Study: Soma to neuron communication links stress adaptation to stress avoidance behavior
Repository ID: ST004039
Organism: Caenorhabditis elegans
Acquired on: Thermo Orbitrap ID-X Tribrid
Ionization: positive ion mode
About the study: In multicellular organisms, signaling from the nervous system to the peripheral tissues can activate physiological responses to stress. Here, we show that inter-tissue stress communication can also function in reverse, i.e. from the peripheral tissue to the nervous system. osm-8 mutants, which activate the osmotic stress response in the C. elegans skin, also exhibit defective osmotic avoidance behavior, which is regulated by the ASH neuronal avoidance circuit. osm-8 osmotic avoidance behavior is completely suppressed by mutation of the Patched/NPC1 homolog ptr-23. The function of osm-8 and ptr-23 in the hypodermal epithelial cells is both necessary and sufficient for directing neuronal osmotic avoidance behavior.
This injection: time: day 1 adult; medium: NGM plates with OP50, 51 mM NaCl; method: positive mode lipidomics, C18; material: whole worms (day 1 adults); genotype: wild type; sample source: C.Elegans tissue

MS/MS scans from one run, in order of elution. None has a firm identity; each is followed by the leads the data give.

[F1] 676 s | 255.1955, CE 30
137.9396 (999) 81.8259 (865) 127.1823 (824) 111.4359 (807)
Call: Best ion formula, uncertain: C15H27O3+. A better scan would help confirm this. Some main peaks are unassigned, so the spectrum may be mixed. The spectrum may be mixed.

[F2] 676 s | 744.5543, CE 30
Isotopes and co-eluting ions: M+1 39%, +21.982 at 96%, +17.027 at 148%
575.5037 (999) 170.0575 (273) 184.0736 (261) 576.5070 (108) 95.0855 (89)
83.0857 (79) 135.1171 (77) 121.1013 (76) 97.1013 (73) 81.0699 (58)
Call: C41H79NO8P+; most likely C41H78NO8P as [M+H]+. No structure assigned. Class: Glycerophospholipids. (p = 0.98).
Assigned peaks: 575.5037 = C37H67O4+; 184.0736 = C5H15NO4P+; 170.0575 = C4H13NO4P+; 135.1171 = C10H15+; 121.1013 = C9H13+; 97.1013 = C7H13+; 95.0855 = C7H11+; 83.0857 = C6H11+; 81.0699 = C6H9+
Candidates for C41H78NO8P [M+H]+, with the chance of each: CCCCCC=CCC=CCCCCCCCC(=O)OC(COC(=O)CCCCCCCCCCCCCCC)COP(=O)(O)OCCN(C)C: 19%; CCCCCC=CCC=CCCCCCCCC(=O)OCC(COP(=O)(O)OCCN(C)C)OC(=O)CCCCCCCCCCCCCCC: 18%; CCCCC=CCCCCCCCC(=O)OCC(COP(=O)(O)OCCN(C)C)OC(=O)CCCCCCCCCC=CCCCCCCCC: 5%; something else: 58%

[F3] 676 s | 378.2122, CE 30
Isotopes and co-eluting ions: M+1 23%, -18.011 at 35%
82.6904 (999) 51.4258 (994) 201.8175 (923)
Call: Best ion formula, uncertain: C17H32NO8+. A better scan would help confirm this. Some main peaks are unassigned, so the spectrum may be mixed.

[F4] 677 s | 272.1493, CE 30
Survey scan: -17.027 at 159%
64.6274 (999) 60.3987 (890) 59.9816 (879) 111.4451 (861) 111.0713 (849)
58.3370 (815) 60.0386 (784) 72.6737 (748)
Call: Best ion formula, uncertain: C13H22NO5+. A better scan would help confirm this. Some main peaks are unassigned, so the spectrum may be mixed.

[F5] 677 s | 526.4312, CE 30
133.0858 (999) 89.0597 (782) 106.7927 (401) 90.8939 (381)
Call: [M+NH4]+ of C27H56O8; a weak lead is CCCCCCCCCCCCCOCCOCCOCCOCCOCCOCCOCCO or something close to it. (p = 0.51).
Candidates for C27H56O8 [M+NH4]+, with the chance of each: CCCCCCCCCCCCCOCCOCCOCCOCCOCCOCCOCCO: 13%; CCCCCCCOCCOCCOCCOCCOCCOCCOCCOCCCCCC: 3%; something else: 84%

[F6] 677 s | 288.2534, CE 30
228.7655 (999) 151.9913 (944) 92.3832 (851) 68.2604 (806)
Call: Best ion formula, uncertain: C16H34NO3+. A better scan would help confirm this. Some main peaks are unassigned, so the spectrum may be mixed. The spectrum may be mixed.

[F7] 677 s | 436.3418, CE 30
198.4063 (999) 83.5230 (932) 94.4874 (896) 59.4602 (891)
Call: Best ion formula, uncertain: C26H46NO4+. A better scan would help confirm this. Some main peaks are unassigned, so the spectrum may be mixed. The spectrum may be mixed.

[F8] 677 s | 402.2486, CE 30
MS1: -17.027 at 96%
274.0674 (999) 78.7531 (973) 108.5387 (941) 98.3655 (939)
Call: Best ion formula, uncertain: C20H36NO7+. This ion alone may not settle the call. Some main peaks are unassigned, so the spectrum may be mixed.

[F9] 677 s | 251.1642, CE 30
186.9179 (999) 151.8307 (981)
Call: Best ion formula, uncertain: C15H23O3+. A better scan would help confirm this. Some main peaks are unassigned, so the spectrum may be mixed.

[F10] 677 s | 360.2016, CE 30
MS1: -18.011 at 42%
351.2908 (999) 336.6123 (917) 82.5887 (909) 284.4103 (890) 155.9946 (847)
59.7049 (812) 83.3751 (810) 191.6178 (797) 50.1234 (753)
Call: Best ion formula, uncertain: C17H30NO7+. This ion alone may not settle the call. Some main peaks are unassigned, so the spectrum may be mixed.

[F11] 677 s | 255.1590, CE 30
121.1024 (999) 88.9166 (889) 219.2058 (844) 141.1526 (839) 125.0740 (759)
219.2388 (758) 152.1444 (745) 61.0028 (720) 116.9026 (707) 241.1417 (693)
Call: Best ion formula, uncertain: C14H23O4+. A better scan would help confirm this. Some main peaks are unassigned, so the spectrum may be mixed. The spectrum may be mixed.

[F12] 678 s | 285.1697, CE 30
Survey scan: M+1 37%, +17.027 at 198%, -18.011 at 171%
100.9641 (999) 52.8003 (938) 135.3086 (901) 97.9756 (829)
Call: Best ion formula, uncertain: C15H25O5+. This ion alone may not settle the call. Some main peaks are unassigned, so the spectrum may be mixed.

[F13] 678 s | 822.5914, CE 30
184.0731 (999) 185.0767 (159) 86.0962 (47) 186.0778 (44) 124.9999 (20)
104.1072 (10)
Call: Best ion formula, uncertain: C47H83NO8P+.

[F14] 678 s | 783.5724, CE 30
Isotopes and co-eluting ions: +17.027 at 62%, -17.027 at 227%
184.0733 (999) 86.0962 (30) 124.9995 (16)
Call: Tentatively the lipid PC 36:4 (C44H80NO8P, [M+H]+). The selected precursor is its M+1 isotope peak. (p = 0.69)

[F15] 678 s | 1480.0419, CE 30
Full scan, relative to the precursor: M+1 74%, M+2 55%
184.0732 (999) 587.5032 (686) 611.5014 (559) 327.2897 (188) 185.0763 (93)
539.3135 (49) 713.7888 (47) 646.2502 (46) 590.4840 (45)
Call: Best ion formula, uncertain: C82H149N2O16P2+. This ion alone may not settle the call. Some main peaks are unassigned, so the spectrum may be mixed.

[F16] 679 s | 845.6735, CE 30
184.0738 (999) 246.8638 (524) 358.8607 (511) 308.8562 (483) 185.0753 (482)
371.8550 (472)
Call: Best ion formula, uncertain: C47H94N2O8P+.

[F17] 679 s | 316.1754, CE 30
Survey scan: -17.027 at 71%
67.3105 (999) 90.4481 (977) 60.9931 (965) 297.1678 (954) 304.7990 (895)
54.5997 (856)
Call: Best ion formula, uncertain: C15H26NO6+. This ion alone may not settle the call. Some main peaks are unassigned, so the spectrum may be mixed.

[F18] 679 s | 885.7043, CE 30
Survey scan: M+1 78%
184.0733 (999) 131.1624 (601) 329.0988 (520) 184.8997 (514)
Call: Tentatively the lipid PC 42:3 (C50H94NO8P, [M+NH4]+).

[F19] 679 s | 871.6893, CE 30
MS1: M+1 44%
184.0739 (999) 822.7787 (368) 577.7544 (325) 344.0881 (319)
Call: Best ion formula, uncertain: C49H96N2O8P+.
Assigned peaks: 344.0881 = C14H19NO7P+; 184.0739 = C5H15NO4P+

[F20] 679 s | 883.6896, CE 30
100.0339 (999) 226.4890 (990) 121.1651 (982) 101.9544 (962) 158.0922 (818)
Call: Best ion formula, uncertain: C50H96N2O8P+. Some main peaks are unassigned, so the spectrum may be mixed.

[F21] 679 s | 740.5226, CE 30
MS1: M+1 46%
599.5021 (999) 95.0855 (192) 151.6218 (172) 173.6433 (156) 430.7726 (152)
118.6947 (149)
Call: Ion formula C41H75NO8P+; adduct and structure open. (p = 0.99).
Assigned peaks: 599.5021 = C39H67O4+; 95.0855 = C7H11+

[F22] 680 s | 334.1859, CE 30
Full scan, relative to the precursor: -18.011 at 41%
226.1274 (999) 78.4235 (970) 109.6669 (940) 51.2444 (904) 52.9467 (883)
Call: Best ion formula, uncertain: C15H28NO7+. A better scan would help confirm this. Some main peaks are unassigned, so the spectrum may be mixed.

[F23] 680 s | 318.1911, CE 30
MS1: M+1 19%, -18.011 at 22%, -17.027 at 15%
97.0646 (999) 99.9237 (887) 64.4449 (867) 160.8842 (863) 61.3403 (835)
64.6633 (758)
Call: Best ion formula, uncertain: C15H28NO6+. A better scan would help confirm this. Some main peaks are unassigned, so the spectrum may be mixed.

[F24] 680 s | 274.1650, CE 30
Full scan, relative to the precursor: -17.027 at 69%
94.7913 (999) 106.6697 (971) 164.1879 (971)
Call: Best ion formula, uncertain: C13H24NO5+. A better scan would help confirm this. Some main peaks are unassigned, so the spectrum may be mixed.

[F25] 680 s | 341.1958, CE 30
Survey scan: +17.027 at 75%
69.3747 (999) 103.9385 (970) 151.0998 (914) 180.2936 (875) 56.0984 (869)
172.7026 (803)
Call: Best ion formula, uncertain: C18H29O6+. A better scan would help confirm this. Some main peaks are unassigned, so the spectrum may be mixed.

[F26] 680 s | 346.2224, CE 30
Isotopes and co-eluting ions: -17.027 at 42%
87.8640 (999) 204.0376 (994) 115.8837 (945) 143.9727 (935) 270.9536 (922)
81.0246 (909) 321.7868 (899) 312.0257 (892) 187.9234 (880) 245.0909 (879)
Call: Best ion formula, uncertain: C17H32NO6+. A better scan would help confirm this. Some main peaks are unassigned, so the spectrum may be mixed.

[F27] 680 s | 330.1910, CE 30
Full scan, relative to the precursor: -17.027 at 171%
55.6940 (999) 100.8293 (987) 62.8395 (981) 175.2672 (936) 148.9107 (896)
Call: Ion formula C16H28NO6+; adduct and structure open. A better scan would help confirm this. Some main peaks are unassigned, so the spectrum may be mixed.

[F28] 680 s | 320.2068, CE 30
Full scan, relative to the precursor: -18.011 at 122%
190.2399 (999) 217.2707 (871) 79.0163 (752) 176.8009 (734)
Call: Best ion formula, uncertain: C15H30NO6+. This ion alone may not settle the call. Some main peaks are unassigned, so the spectrum may be mixed.

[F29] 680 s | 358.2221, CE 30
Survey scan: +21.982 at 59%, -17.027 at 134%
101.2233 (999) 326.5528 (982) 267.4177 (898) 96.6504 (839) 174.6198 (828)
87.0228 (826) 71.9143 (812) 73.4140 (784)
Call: Best ion formula, uncertain: C18H32NO6+. This ion alone may not settle the call. Some main peaks are unassigned, so the spectrum may be mixed.

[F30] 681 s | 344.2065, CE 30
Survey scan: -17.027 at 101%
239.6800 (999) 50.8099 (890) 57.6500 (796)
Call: Best ion formula, uncertain: C17H30NO6+. A better scan would help confirm this. Some main peaks are unassigned, so the spectrum may be mixed.

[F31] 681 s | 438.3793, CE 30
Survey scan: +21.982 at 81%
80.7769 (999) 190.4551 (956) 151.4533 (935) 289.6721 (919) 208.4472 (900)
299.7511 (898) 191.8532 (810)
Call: Ion formula C23H52NO6+; adduct and structure open. A better scan would help confirm this. Some main peaks are unassigned, so the spectrum may be mixed.

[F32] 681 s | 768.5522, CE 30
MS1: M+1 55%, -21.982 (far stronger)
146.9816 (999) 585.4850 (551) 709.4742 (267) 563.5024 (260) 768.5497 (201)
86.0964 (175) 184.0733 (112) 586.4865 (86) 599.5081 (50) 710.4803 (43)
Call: C41H80NNaO8P+; most likely C41H80NO8P as [M+Na]+. No structure assigned. (p = 0.73).
Assigned peaks: 768.5497 = precursor; 563.5024 = C36H67O4+; 146.9816 = C2H5NaO4P+; 86.0964 = C5H12N+

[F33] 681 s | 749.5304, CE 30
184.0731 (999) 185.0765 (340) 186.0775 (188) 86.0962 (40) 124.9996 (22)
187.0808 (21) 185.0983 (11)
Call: Ion formula C43H75NO7P+; adduct and structure open. The selected precursor is its M+1 isotope peak. (p = 0.95) The spectrum may be mixed.

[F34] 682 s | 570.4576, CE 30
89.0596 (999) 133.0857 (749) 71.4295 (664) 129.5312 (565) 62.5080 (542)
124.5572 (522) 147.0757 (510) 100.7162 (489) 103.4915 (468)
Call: Best ion formula, uncertain: C29H64NO9+. Some main peaks are unassigned, so the spectrum may be mixed.
